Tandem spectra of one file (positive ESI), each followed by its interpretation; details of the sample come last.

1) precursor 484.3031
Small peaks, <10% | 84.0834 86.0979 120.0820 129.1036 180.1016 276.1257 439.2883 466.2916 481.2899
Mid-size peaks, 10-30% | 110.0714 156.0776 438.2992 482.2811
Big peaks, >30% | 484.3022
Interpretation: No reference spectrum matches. No confident formula. Precursor loses H2O to 466.2916, CH2O2 to 438.2992. Small ions: 110.0714 C5H8N3+. Eluted at 4.5 min.

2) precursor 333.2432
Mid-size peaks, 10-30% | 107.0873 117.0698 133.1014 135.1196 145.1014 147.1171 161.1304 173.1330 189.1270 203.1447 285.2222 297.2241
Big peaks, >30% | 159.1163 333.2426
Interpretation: [M+H]+ of C21H32O3; a weak lead is Alfaxalone, CC(=O)C1CCC2C3CCC4CC(O)CCC4(C)C3C(=O)CC12C or something close to it. Class: Steroids and steroid derivatives. Eluted at 4.9 min.
Peak formulas, by exact mass: 117.0698: C9H9+ | 133.1014: C10H13+ | 145.1014: C11H13+ | 147.1171: C11H15+ | 159.1163: C12H15+ | 173.1330: C13H17+ | 189.1270: C13H17O+ | 285.2222: C20H29O+ | 333.2426: C21H33O3+ (precursor)
Ranked candidates for C21H32O3 [M+H]+: 46% Alfaxalone, CC(=O)C1CCC2C3CCC4CC(O)CCC4(C)C3C(=O)CC12C | 6% CC(=O)C1CCC2C3CCC4CC(O)CCC4(C)C3C3OC3C12C | 48% something else

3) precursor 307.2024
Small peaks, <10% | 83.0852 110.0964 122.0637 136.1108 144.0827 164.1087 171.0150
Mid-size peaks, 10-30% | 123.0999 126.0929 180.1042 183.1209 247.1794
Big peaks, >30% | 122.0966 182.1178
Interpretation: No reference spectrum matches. Ranked ion formulas (unconfirmed): C17H27N2O3+ (41% of fragment height). Small ions: 122.0966 C8H12N+, 83.0852 C6H11+. Eluted at 5.1 min.

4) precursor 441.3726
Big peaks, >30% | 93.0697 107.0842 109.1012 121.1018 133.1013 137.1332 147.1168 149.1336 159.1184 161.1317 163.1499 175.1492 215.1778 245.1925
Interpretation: Composition C30H49O2+; not identified further. Eluted at 8.0 min.

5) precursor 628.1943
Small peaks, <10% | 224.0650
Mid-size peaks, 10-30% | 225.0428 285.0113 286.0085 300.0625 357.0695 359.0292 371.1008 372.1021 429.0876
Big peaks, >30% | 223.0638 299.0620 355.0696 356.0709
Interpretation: Reads as siloxane background ion. Eluted at 9.4 min.

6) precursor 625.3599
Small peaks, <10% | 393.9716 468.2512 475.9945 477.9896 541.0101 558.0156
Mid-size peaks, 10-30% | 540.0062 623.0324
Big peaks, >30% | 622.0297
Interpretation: Composition C34H49N4O7+; not identified further. A better scan would help confirm this. Much of the strong signal is not assigned to this ion. Eluted at 4.9 min.

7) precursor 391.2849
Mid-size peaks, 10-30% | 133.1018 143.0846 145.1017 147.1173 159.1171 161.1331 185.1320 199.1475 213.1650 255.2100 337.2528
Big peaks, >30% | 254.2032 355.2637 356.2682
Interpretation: C24H39O4+; most likely C24H38O4 as [M+H]+. No structure assigned. Class: Steroids and steroid derivatives. Eluted at 5.4 min.
Peak formulas, by exact mass: 133.1018: C10H13+ | 145.1017: C11H13+ | 147.1173: C11H15+ | 159.1171: C12H15+ | 161.1331: C12H17+ | 185.1320: C14H17+ | 199.1475: C15H19+ | 213.1650: C16H21+ | 254.2032: C19H26+• | 255.2100: C19H27+ | 337.2528: C24H33O+ | 355.2637: C24H35O2+
Ranked candidates for C24H38O4 [M+H]+: 6% 3beta,6beta-Dihydroxychol-4-en-24-oic Acid, CC(CCC(=O)O)C1CCC2C3CC(O)C4=CC(O)CCC4(C)C3CCC12C | 6% 3beta,7beta-Dihydroxychol-5-en-24-oic Acid, CC(CCC(=O)O)C1CCC2C3C(O)C=C4CC(O)CCC4(C)C3CCC12C | 88% something else

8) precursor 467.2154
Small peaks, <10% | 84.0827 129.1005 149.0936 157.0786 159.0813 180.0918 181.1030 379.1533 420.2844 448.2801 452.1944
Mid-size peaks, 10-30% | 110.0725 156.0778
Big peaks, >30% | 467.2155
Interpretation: [M+Na]+ of C24H32N2O6; best candidate, uncertain: JBIR-94, COc1cc(CCC(=O)NCCCCNC(=O)CCc2ccc(O)c(OC)c2)ccc1O. Another ion of the same compound would help confirm this. Eluted at 4.5 min.
Peak formulas, by exact mass: 149.0936: C8H14NaO+ | 156.0778: C9H11NNa+ | 159.0813: C11H11O+ | 452.1944: C23H29N2NaO6+• | 467.2155: C24H32N2NaO6+ (precursor)

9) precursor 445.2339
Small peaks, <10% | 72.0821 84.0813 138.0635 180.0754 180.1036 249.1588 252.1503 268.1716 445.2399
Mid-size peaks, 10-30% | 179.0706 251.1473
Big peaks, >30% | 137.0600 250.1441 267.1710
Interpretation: [M+H]+ of C24H32N2O6; best candidate, uncertain: JBIR-94, COc1cc(CCC(=O)NCCCCNC(=O)CCc2ccc(O)c(OC)c2)ccc1O. Class: Phenols. Eluted at 4.5 min.
Peak formulas, by exact mass: 137.0600: C8H9O2+ | 179.0706: C10H11O3+ | 250.1441: C14H20NO3+ | 267.1710: C14H23N2O3+
Ranked candidates for C24H32N2O6 [M+H]+: 69% JBIR-94, COc1cc(CCC(=O)NCCCCNC(=O)CCc2ccc(O)c(OC)c2)ccc1O | 31% something else

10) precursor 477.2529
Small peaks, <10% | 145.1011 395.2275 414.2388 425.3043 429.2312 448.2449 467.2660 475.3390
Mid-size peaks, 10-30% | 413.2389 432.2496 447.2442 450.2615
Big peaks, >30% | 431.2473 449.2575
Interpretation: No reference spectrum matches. Ranked ion formulas (unconfirmed): C24H37N4O4S+ (56% of fragment height). Precursor loses CO to 449.2575, CH2O2 to 431.2473. Eluted at 6.1 min.

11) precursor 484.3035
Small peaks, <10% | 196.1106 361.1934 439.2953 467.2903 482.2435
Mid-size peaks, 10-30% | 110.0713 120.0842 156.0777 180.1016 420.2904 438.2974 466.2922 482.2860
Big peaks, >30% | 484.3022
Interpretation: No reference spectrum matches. Ranked ion formulas (unconfirmed): C24H42N3O7+ (58% of fragment height). Precursor loses H2O to 466.2922, CH2O2 to 438.2974. Small ions: 110.0713 C5H8N3+. Eluted at 4.6 min.

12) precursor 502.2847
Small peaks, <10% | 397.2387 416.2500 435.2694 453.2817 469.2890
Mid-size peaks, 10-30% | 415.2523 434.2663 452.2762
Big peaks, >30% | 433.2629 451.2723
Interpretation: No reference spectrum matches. Ranked ion formulas (unconfirmed): C25H44NO7S+ (79% of fragment height). Eluted at 7.5 min.

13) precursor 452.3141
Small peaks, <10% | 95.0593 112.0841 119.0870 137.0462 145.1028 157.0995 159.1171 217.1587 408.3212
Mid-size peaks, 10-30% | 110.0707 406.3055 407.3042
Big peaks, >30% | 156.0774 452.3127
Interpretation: C24H42N3O5+; most likely C24H41N3O5 as [M+H]+. No structure assigned. A better scan would help confirm this. Eluted at 5.2 min.
Peak formulas, by exact mass: 110.0707: C5H8N3+ | 156.0774: C6H10N3O2+ | 159.1171: C12H15+ | 217.1587: C15H21O+ | 406.3055: C23H40N3O3+ | 408.3212: C23H42N3O3+ | 452.3127: C24H42N3O5+ (precursor)

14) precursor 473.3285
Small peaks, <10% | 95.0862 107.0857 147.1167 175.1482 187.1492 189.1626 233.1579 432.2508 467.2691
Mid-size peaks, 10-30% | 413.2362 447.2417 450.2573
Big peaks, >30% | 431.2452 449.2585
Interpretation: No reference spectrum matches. No confident formula. Small ions: 147.1167 C11H15+, 107.0857 C8H11+. Eluted at 6.2 min.

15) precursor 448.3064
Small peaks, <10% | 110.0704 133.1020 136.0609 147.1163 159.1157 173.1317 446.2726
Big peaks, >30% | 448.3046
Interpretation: Composition C26H42NO5+; not identified further. Eluted at 5.3 min.

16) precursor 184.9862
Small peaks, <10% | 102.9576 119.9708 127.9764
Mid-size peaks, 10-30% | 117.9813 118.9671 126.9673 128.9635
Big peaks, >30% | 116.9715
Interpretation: Reads as inorganic or metal-containing ion. Eluted at 10.4 min.

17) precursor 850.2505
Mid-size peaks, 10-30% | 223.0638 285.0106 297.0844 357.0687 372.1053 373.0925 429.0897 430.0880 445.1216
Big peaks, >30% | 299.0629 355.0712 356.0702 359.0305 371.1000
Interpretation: Reads as siloxane background ion. Eluted at 10.8 min.

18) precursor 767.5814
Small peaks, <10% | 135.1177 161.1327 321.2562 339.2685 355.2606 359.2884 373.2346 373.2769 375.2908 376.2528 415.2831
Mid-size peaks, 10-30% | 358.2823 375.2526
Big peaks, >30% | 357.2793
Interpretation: [M+H]+ of C48H78O7; a weak lead is CC(CCC(=O)OC1CCC2(C)C(CCC3C2CC(O)C2(C)C(C(C)CCC(=O)O)CCC32)C1)C1CCC2C3CCC4CC(O)CCC4(C)C3CC(O)C12C or something close to it. Eluted at 6.2 min.
Peak formulas, by exact mass: 339.2685: C24H35O+ | 357.2793: C24H37O2+ | 375.2526: C23H35O4+ | 375.2908: C24H39O3+ | 415.2831: C26H39O4+
Ranked candidates for C48H78O7 [M+H]+: 12% CC(CCC(=O)OC1CCC2(C)C(C1)CC(O)C1C2CCC2(C)C(C(C)CCC(=O)O)CCC12)C1CCC2C3C(O)CC4CC(O)CCC4(C)C3CCC12C | 8% CC(CCC(=O)OC1CCC2(C)C(CCC3C2CC(O)C2(C)C(C(C)CCC(=O)O)CCC32)C1)C1CCC2C3CCC4CC(O)CCC4(C)C3CC(O)C12C | 3% CC(CCC(=O)O)C1CCC2C3C(O)CC4CC(OC(=O)CCC(C)C5CCC6C7CCC8CC(O)CCC8(C)C7CC(O)C56C)CCC4(C)C3CCC12C | 3% CC(CCC(=O)OC1CCC2(C)C(C1)CC(O)C1C2CCC2(C)C(C(C)CCC(=O)O)CCC12)C1CCC2C3CC(O)C4CC(O)CCC4(C)C3CCC12C | 3% CC(CCC(=O)OC1CC2CC(O)CCC2(C)C2CCC3(C)C(C(C)CCC(=O)O)CCC3C12)C1CCC2C3C(O)CC4CC(O)CCC4(C)C3CCC12C | 71% something else

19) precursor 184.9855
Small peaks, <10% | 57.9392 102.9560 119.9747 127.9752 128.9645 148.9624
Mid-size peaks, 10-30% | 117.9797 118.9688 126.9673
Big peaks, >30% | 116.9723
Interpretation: Reads as inorganic or metal-containing ion. Eluted at 11.0 min.

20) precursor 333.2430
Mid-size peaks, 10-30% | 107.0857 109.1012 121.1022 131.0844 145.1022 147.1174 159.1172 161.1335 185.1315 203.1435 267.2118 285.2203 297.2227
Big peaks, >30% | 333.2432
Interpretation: [M+H]+ of C21H32O3; a weak lead is Alfaxalone, CC(=O)C1CCC2C3CCC4CC(O)CCC4(C)C3C(=O)CC12C or something close to it. Eluted at 4.9 min.
Peak formulas, by exact mass: 107.0857: C8H11+ | 109.1012: C8H13+ | 121.1022: C9H13+ | 145.1022: C11H13+ | 147.1174: C11H15+ | 159.1172: C12H15+ | 161.1335: C12H17+ | 203.1435: C14H19O+ | 267.2118: C20H27+ | 297.2227: C21H29O+ | 333.2432: C21H33O3+ (precursor)
Ranked candidates for C21H32O3 [M+H]+: 47% Alfaxalone, CC(=O)C1CCC2C3CCC4CC(O)CCC4(C)C3C(=O)CC12C | 6% CC(=O)C1CCC2C3CCC4CC(O)CCC4(C)C3C3OC3C12C | 47% something else

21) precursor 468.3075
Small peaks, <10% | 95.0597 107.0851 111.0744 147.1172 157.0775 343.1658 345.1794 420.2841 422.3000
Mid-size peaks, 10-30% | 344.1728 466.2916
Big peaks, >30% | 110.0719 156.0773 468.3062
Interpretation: C24H42N3O6+; most likely C24H41N3O6 as [M+H]+. No structure assigned. A better scan would help confirm this. Eluted at 4.6 min.
Peak formulas, by exact mass: 95.0597: C5H7N2+ | 110.0719: C5H8N3+ | 147.1172: C11H15+ | 156.0773: C6H10N3O2+ | 468.3062: C24H42N3O6+ (precursor)
Ranked candidates for C24H41N3O6 [M+H]+: 14% CCCCCCCCC1OOC(CCCCCCCC(=O)NC(Cc2cnc[nH]2)C(=O)O)O1 (in silico) | 86% something else

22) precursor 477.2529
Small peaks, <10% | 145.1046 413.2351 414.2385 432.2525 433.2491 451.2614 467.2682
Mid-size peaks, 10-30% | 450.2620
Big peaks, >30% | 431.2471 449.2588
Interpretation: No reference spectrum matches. Ranked ion formulas (unconfirmed): C25H38N2O5P+ (57% of fragment height); C24H37N4O4S+ (54% of fragment height). Precursor loses CO to 449.2588, CH2O2 to 431.2471. Eluted at 6.1 min.

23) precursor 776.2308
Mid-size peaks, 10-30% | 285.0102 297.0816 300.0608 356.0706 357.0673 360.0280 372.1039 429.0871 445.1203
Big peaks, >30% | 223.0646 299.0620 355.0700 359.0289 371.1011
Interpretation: Reads as siloxane background ion. Eluted at 10.3 min.

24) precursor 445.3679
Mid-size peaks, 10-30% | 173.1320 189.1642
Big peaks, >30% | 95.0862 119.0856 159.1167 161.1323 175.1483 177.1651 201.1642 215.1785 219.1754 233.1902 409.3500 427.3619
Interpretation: C29H49O3+; most likely C29H48O3 as [M+H]+. No structure assigned. Eluted at 6.7 min.
Peak formulas, by exact mass: 95.0862: C7H11+ | 119.0856: C9H11+ | 159.1167: C12H15+ | 161.1323: C12H17+ | 173.1320: C13H17+ | 175.1483: C13H19+ | 177.1651: C13H21+ | 189.1642: C14H21+ | 201.1642: C15H21+ | 219.1754: C15H23O+ | 233.1902: C16H25O+

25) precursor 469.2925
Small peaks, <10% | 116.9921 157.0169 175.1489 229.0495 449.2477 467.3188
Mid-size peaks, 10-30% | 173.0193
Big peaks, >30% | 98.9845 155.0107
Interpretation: A weak lead: LPG O-16:1, C22H45O8P, [M+H]+. Eluted at 7.6 min.
Peak formulas, by exact mass: 98.9845: H4O4P+ | 155.0107: C3H8O5P+

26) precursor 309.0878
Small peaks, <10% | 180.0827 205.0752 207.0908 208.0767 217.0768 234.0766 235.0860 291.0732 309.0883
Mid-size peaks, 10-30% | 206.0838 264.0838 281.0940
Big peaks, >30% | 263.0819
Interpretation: Likely Flazin, O=C(O)c1cc2c([nH]c3ccccc32)c(-c2ccc(CO)o2)n1 (C17H12N2O4, [M+H]+). Eluted at 4.9 min.
Peak formulas, by exact mass: 206.0838: C14H10N2+• | 235.0860: C15H11N2O+ | 263.0819: C16H11N2O2+ | 309.0883: C17H13N2O4+ (precursor)
Ranked candidates for C17H12N2O4 [M+H]+: 81% Flazin, O=C(O)c1cc2c([nH]c3ccccc32)c(-c2ccc(CO)o2)n1 | 19% something else

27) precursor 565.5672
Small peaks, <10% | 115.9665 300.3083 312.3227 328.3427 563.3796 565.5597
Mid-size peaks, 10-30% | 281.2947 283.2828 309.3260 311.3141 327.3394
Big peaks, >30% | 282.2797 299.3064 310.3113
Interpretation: Likely N-[2-(hexadecanoylamino)ethyl]octadecanamide, CCCCCCCCCCCCCCCCCC(=O)NCCNC(=O)CCCCCCCCCCCCCCC or a close isomer (C36H72N2O2, [M+H]+). Eluted at 10.7 min.
Peak formulas, by exact mass: 281.2947: C18H37N2+ | 282.2797: C18H36NO+ | 299.3064: C18H39N2O+ | 309.3260: C20H41N2+ | 310.3113: C20H40NO+
Ranked candidates for C36H72N2O2 [M+H]+: 73% N-[2-(hexadecanoylamino)ethyl]octadecanamide, CCCCCCCCCCCCCCCCCC(=O)NCCNC(=O)CCCCCCCCCCCCCCC | 27% something else

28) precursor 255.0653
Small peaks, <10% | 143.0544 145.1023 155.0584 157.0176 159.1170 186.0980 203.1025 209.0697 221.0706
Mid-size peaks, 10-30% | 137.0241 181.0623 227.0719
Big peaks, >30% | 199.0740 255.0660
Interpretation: C15H11O4+; most likely C15H10O4 as [M+H]+. No structure assigned. Eluted at 4.7 min.

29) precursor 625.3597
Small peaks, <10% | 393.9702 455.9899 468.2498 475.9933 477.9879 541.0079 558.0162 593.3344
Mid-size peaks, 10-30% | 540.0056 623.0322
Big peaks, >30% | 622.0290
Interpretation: Composition C34H49N4O7+; not identified further. A better scan would help confirm this. Much of the strong signal is not assigned to this ion. Eluted at 4.8 min.

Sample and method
Organism or sample type: Rattus norvegicus
Instrument: impact
Study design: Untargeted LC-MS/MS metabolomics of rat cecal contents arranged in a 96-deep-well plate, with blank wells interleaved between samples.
Preparation in this study: Cecal contents weighed and extracted with added solvent in deep-well plate; C18 reversed-phase UHPLC, Bruker maXis Impact, positive mode LC-MS/MS.
Material: cecal content
Method: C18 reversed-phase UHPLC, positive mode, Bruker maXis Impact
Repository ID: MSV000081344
